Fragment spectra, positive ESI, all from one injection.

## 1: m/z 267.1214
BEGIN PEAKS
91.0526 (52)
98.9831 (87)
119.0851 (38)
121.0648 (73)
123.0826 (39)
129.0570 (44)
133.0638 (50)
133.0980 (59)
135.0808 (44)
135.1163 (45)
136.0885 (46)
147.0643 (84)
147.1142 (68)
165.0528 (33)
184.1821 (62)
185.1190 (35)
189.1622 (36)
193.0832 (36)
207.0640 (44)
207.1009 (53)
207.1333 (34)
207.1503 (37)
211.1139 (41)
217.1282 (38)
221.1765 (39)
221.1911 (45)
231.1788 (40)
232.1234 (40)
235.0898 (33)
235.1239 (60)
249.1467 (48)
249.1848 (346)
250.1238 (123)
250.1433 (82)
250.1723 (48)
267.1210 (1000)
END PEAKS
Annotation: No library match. No confident formula. Mass differences fit C2H4O2 to 207.1009. By mass alone: 135.1163 C10H15+, 135.0808 C9H11O+, 121.0648 C8H9O+, 119.0851 C9H11+. tR 0.5 min.

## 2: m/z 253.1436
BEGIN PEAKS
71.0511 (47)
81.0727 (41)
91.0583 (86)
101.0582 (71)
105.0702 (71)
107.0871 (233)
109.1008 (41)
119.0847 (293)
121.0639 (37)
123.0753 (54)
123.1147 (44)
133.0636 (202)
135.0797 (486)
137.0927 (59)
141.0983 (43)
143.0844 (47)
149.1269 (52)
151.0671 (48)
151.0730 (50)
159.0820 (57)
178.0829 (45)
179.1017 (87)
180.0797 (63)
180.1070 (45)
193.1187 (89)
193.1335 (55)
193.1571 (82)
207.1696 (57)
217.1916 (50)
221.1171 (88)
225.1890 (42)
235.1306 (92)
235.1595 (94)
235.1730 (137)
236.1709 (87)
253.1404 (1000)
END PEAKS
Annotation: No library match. No confident formula. Mass differences fit CH4O to 221.1171. By mass alone: 119.0847 C9H11+, 109.1008 C8H13+, 105.0702 C8H9+. tR 0.5 min.

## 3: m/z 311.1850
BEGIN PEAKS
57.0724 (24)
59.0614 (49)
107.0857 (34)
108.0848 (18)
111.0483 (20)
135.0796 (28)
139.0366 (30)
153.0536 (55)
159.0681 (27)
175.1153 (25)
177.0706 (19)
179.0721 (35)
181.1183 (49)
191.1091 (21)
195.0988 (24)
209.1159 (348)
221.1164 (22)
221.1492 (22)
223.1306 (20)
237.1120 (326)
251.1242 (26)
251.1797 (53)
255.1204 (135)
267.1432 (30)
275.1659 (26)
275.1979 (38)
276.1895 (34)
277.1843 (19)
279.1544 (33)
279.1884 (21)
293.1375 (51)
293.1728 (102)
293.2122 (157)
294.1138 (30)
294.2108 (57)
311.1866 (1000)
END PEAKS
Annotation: Tentative composition C17H27O5+. tR 0.5 min.
Annotated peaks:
311.1866 precursor
293.1728 C17H25O4+ (loss of H2O)
237.1120 C13H17O4+ (loss of C4H10O)
221.1164 C13H17O3+ (loss of C4H10O2)
209.1159 C12H17O3+
153.0536 C8H9O3+
135.0796 C9H11O+
107.0857 C8H11+

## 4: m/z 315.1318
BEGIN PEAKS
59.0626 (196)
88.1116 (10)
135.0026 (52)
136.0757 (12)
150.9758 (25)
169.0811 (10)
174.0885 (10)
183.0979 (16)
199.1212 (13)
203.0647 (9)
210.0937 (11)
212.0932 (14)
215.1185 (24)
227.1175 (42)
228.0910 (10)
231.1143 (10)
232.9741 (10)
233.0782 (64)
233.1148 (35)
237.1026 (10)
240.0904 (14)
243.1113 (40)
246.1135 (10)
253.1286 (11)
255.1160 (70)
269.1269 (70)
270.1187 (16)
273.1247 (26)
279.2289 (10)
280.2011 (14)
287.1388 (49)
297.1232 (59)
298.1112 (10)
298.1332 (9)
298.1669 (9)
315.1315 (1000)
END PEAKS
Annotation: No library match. No confident formula. Mass differences fit CH2O2 to 269.1269. By mass alone: 136.0757 C8H10NO+, 88.1116 C5H14N+. tR 0.4 min.

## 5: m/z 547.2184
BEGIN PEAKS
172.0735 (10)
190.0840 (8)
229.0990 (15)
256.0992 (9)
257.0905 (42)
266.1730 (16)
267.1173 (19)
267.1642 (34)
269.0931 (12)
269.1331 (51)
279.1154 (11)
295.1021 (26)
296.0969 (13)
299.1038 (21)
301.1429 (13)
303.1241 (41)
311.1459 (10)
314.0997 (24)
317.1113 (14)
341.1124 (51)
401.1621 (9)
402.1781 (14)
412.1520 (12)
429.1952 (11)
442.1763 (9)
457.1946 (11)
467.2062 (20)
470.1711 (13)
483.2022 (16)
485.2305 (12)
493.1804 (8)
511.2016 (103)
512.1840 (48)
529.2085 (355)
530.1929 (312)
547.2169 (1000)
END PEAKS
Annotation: Likely formula C29H30N4O7 ([M+H]+, ion C29H31N4O7+). tR 0.4 min.
Annotated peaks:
547.2169 precursor
530.1929 C29H28N3O7+ (loss of NH3)
529.2085 C29H29N4O6+ (loss of H2O)
483.2022 C28H27N4O4+ (loss of CH2O2 + H2O)
341.1124 C18H17N2O5+
317.1113 C16H17N2O5+
303.1241 C18H15N4O+
295.1021 C12H15N4O5+
257.0905 C14H13N2O3+

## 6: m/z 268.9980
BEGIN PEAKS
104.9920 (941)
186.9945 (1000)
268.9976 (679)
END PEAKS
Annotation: Reads as salt cluster ion (C6H9O6Na4+). tR 0.4 min.

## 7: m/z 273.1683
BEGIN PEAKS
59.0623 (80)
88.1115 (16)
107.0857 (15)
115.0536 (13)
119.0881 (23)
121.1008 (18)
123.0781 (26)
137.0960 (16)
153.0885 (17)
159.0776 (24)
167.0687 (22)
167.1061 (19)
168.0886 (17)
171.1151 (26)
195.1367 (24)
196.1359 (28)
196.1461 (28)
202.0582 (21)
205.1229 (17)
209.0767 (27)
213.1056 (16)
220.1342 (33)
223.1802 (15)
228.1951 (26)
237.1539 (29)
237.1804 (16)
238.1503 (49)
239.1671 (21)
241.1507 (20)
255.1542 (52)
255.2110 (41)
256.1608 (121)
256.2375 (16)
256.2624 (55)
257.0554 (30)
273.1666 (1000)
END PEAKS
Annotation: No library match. No confident formula. By mass alone: 137.0960 C9H13O+, 121.1008 C9H13+, 115.0536 C9H7+, 107.0857 C8H11+, 88.1115 C5H14N+. tR 0.5 min.

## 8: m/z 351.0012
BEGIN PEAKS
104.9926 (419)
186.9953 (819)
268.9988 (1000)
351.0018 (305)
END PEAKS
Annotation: Reads as salt cluster ion (C8H12O8Na5+). tR 0.4 min.

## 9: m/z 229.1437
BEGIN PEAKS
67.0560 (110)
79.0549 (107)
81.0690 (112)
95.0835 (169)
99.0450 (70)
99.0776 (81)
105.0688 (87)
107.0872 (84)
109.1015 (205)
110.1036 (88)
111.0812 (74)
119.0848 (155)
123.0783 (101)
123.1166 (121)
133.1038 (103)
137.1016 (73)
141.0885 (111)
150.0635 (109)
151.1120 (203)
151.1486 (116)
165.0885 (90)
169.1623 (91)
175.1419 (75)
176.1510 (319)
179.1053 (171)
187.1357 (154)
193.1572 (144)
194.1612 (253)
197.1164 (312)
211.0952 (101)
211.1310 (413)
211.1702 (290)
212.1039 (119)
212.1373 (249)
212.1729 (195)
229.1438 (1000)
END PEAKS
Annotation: Tentative composition C12H21O4+. A better scan would help confirm this. tR 0.5 min.

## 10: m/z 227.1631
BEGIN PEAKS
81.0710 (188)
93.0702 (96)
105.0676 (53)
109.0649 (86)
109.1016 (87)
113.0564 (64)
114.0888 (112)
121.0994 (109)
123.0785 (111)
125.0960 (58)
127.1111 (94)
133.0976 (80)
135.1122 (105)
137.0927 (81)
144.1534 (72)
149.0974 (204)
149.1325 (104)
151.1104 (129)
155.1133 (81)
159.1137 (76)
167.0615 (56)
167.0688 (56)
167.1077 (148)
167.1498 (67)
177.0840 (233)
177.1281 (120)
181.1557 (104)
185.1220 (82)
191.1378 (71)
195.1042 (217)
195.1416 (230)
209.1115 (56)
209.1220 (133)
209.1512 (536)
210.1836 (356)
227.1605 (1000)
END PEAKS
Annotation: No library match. No confident formula. Mass differences fit H2O to 209.1512. By mass alone: 149.1325 C11H17+, 125.0960 C8H13O+, 109.1016 C8H13+, 109.0649 C7H9O+, 93.0702 C7H9+. tR 0.5 min.

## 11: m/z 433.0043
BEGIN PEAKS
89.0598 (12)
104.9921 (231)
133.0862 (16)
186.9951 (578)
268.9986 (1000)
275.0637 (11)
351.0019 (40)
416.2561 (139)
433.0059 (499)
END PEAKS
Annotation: Reads as salt cluster ion (C10H15O10Na6+). tR 0.4 min.

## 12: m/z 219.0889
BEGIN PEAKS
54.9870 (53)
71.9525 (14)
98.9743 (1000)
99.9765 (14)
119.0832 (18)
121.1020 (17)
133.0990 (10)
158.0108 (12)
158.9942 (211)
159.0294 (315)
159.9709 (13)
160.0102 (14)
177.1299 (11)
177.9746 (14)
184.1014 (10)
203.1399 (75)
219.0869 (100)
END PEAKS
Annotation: Reads as metal adduct ion. tR 0.1 min.

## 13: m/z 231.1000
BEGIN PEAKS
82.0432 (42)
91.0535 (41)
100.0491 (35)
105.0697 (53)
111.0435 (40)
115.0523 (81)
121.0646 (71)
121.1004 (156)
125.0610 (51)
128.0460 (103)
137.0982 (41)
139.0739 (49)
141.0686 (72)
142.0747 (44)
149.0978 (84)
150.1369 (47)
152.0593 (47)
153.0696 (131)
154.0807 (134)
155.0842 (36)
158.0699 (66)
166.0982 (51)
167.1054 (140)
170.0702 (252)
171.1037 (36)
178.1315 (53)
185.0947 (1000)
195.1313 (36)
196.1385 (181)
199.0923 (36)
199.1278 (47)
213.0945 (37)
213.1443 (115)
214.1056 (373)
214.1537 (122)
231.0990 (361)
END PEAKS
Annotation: Tentative composition C14H15O3+. This spectrum alone may not be enough to confirm it. tR 0.5 min.

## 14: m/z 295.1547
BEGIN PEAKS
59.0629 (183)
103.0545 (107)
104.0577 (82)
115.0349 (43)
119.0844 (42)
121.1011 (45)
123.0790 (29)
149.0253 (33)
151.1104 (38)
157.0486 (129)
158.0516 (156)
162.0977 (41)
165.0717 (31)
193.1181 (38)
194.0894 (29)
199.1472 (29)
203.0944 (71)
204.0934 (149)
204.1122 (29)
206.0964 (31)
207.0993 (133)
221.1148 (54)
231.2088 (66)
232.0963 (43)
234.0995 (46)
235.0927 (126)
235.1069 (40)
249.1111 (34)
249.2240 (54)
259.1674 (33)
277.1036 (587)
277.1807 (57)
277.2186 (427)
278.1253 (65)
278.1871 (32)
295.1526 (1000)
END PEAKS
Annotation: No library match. No confident formula. By mass alone: 121.1011 C9H13+, 119.0844 C9H11+, 103.0545 C8H7+. tR 0.5 min.

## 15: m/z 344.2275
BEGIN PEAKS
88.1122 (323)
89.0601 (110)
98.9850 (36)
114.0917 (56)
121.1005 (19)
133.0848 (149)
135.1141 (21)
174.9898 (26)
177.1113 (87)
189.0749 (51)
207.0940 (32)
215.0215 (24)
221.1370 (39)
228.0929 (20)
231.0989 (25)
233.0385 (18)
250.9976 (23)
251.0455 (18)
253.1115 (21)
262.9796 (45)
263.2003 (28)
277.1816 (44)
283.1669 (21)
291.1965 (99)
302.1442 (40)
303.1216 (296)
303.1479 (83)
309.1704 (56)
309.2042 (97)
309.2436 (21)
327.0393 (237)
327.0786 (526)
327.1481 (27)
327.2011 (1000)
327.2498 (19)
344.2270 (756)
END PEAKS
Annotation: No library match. No confident formula. Mass differences fit NH3 to 327.2011. By mass alone: 114.0917 C6H12NO+, 89.0601 C4H9O2+, 88.1122 C5H14N+. tR 0.4 min.

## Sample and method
Study design: Macrophages from wild type and RAGE knockout mice were left untreated or exposed to BSA control, palmitate plus oleate, or conditioned media from adipocytes treated with BSA or palmitate plus oleate. The study examines how fatty acids and genotype affect macrophage lipid levels, with 4 replicates per group.
Sample: method: QTOF positive mode; run type: pooled QC
Study: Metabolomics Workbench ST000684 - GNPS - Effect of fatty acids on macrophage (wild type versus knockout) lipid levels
